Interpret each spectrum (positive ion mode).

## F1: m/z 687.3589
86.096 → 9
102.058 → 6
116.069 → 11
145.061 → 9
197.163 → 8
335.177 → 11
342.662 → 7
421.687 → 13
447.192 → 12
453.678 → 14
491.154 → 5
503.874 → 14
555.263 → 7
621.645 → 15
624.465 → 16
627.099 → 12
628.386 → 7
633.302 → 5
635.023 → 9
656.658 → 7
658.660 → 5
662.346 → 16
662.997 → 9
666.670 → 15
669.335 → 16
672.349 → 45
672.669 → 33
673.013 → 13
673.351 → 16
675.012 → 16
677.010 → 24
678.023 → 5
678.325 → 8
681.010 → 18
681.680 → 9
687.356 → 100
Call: Fragments with one fitting formula: 116.069 C5H10NO2+, 86.096 C5H12N+.

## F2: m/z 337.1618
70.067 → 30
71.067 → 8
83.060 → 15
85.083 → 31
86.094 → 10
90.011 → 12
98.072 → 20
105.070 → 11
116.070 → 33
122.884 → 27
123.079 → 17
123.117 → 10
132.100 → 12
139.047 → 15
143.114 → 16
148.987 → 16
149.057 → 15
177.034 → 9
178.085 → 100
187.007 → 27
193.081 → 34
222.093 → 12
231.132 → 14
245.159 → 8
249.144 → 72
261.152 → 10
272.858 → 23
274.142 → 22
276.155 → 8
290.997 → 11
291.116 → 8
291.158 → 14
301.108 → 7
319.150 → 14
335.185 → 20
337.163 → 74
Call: Tentative formulas, best first: C14H21N6O4+ (62% of fragment height). Precursor loses H2O to 319.150. Fragments with one fitting formula: 123.117 C9H15+, 116.070 C5H10NO2+, 105.070 C8H9+, 83.060 C4H7N2+.

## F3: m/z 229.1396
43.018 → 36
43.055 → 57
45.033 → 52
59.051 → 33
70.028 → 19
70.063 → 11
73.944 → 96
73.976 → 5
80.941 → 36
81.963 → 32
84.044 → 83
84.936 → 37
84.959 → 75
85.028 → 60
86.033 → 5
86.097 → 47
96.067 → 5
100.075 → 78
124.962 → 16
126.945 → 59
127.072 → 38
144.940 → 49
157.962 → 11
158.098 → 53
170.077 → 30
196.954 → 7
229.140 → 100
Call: Fragments with one fitting formula: 86.097 C5H12N+, 45.033 C2H5O+, 43.055 C3H7+.

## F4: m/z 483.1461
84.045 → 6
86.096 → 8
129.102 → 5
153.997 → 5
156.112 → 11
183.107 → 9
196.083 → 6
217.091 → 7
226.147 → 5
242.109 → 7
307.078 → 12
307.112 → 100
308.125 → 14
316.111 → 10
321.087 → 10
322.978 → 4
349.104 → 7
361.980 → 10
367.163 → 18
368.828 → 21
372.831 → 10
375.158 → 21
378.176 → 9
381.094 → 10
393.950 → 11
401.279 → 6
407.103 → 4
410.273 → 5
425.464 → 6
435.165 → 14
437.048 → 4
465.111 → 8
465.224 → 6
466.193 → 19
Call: Precursor loses C6H8O6 to 307.112. Fragments with one fitting formula: 86.096 C5H12N+, 84.045 C4H6NO+.

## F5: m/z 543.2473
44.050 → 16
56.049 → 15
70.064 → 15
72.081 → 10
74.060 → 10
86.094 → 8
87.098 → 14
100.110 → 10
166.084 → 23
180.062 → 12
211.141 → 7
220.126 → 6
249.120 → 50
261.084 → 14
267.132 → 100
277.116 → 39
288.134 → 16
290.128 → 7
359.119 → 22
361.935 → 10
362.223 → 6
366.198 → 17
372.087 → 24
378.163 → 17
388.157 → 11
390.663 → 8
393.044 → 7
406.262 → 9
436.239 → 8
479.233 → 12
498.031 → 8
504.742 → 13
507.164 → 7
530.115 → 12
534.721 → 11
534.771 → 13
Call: Precursor loses CH2O2 + H2O to 479.233. Fragments with one fitting formula: 74.060 C3H8NO+, 72.081 C4H10N+, 70.064 C4H8N+, 56.049 C3H6N+, 44.050 C2H6N+.

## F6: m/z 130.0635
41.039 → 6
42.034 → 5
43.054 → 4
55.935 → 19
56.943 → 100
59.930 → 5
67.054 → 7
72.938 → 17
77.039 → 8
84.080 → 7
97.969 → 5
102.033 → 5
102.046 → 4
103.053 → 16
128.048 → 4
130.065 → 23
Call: Precursor loses HCN to 103.053. Fragments with one fitting formula: 102.033 C7H4N+, 77.039 C6H5+, 67.054 C5H7+, 42.034 C2H4N+, 41.039 C3H5+.

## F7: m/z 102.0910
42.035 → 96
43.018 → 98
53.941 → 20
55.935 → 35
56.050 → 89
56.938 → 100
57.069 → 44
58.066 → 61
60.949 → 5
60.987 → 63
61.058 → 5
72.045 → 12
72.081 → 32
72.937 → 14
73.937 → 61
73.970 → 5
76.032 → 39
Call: Ion formula C5H12NO+; adduct and structure open. Some main peaks are unassigned, so the spectrum may be mixed.

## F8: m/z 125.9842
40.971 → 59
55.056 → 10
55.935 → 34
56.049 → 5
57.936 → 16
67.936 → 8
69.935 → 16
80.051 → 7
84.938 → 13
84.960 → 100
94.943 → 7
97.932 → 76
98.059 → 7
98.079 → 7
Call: Likely inorganic or metal-containing ion.

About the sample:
Species: Homo sapiens
Acquired on: 6545 Q-TOF LC/MS
Title: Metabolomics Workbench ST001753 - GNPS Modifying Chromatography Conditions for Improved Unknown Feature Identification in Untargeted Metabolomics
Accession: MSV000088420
